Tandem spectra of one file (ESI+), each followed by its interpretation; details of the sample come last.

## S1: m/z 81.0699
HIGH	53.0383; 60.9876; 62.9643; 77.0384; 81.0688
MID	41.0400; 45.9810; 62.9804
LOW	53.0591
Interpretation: Losses from the precursor: C2H4 to 53.0383. Small ions: 53.0383 C4H5+.

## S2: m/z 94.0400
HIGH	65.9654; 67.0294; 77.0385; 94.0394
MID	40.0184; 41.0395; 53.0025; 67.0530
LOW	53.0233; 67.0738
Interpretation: Losses from the precursor: HCN to 67.0294. Small ions: 77.0385 C6H5+, 67.0294 C3H3N2+, 41.0395 C3H5+, 40.0184 C2H2N+.

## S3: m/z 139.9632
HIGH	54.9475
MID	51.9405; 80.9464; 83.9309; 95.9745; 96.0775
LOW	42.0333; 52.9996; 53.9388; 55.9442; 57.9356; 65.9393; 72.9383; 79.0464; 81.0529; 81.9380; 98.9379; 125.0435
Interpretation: Likely inorganic or metal-containing ion.

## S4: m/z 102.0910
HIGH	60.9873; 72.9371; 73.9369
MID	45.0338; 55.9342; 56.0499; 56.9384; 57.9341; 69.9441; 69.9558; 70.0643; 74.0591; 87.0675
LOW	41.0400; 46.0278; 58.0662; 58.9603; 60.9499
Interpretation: Tentative composition C5H12NO+. This spectrum alone may not be enough to confirm it. Much of the strong signal is not assigned to this ion.

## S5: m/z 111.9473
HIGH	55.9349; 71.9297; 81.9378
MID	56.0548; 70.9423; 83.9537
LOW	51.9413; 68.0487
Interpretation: Likely inorganic or metal-containing ion.

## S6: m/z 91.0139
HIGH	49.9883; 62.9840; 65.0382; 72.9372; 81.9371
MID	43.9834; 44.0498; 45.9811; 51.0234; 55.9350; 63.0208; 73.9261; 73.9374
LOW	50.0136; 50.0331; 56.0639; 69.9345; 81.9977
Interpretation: Likely inorganic or metal-containing ion.

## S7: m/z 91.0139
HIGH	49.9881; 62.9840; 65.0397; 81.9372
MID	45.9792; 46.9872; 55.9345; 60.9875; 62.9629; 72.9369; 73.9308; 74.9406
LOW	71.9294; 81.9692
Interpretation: Likely inorganic or metal-containing ion.

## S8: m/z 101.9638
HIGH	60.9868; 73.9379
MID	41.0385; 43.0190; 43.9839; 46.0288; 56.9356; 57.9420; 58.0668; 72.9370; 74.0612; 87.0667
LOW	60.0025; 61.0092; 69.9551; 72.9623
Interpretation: Likely inorganic or metal-containing ion.

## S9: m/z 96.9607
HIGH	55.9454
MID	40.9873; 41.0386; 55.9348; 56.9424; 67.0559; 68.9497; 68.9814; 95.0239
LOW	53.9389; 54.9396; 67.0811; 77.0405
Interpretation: Likely inorganic or metal-containing ion.

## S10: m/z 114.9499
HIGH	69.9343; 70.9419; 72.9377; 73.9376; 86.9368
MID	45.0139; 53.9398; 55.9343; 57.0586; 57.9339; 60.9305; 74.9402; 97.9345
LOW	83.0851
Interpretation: Likely inorganic or metal-containing ion.

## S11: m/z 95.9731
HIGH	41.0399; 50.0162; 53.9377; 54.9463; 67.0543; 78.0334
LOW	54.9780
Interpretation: No annotation.

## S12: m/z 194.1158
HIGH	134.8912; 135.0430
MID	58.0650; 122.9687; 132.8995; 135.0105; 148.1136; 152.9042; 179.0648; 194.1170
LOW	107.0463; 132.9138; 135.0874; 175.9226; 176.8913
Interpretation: Losses from the precursor: C3H9N to 135.0430. Small ions: 58.0650 C3H8N+.

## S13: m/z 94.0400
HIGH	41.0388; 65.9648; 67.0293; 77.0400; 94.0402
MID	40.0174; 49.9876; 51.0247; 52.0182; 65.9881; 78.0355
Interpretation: Tentative composition C4H4N3+. This spectrum alone may not be enough to confirm it.

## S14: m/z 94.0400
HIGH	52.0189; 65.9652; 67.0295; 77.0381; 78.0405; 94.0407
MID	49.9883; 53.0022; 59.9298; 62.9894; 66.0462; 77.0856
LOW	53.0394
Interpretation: Losses from the precursor: HCN to 67.0295, CO to 66.0462. Small ions: 77.0381 C6H5+, 67.0295 C3H3N2+, 52.0189 C3H2N+.

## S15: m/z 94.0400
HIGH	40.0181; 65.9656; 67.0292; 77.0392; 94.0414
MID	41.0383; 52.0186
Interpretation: C4H4N3+; most likely C4H3N3 as [M+H]+. No structure assigned.

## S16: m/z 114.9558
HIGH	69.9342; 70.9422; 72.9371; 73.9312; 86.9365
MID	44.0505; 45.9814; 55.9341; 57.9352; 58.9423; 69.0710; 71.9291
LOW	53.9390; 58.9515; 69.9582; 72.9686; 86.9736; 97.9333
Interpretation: Likely inorganic or metal-containing ion.

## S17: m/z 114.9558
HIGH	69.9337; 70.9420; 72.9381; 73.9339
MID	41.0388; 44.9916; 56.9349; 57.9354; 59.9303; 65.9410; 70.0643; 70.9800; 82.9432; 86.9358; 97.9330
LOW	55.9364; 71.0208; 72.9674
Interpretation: Likely inorganic or metal-containing ion.

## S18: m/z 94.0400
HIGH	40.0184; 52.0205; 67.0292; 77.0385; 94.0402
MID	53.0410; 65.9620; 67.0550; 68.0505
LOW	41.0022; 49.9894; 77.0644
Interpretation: Losses from the precursor: HCN to 67.0292. Small ions: 77.0385 C6H5+, 67.0292 C3H3N2+, 40.0184 C2H2N+.

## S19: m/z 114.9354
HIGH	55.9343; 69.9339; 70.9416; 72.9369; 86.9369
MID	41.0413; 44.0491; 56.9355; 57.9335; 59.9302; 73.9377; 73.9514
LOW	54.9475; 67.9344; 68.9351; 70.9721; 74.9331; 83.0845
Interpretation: Likely inorganic or metal-containing ion.

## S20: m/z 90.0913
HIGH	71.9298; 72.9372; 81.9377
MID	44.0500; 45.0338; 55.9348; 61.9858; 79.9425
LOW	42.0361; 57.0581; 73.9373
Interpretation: Ion formula C4H12NO+; adduct and structure open. Much of the strong signal is not assigned to this ion.

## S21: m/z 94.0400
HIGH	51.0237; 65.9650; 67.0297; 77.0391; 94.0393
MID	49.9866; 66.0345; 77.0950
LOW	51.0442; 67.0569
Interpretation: Losses from the precursor: HCN to 67.0297. Small ions: 77.0391 C6H5+, 67.0297 C3H3N2+, 66.0345 C4H4N+, 51.0237 C4H3+.

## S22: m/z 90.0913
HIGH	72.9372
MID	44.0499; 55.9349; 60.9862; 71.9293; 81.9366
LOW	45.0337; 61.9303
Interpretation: Ion formula C4H12NO+; adduct and structure open. Much of the strong signal is not assigned to this ion.

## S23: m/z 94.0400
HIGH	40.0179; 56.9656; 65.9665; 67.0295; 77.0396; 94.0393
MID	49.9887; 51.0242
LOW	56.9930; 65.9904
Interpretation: Losses from the precursor: HCN to 67.0295. Small ions: 67.0295 C3H3N2+, 40.0179 C2H2N+.

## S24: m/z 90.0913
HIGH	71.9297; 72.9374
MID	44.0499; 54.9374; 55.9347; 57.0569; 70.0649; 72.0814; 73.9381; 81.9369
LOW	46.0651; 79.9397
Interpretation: Ion formula C4H12NO+; adduct and structure open. Much of the strong signal is not assigned to this ion.

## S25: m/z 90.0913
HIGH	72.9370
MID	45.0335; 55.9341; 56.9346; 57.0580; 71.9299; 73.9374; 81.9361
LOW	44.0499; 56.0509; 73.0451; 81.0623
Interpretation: Ion formula C4H12NO+; adduct and structure open. Much of the strong signal is not assigned to this ion.

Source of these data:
Organism or sample type: Homo sapiens
MS platform: 6545 Q-TOF LC/MS
Study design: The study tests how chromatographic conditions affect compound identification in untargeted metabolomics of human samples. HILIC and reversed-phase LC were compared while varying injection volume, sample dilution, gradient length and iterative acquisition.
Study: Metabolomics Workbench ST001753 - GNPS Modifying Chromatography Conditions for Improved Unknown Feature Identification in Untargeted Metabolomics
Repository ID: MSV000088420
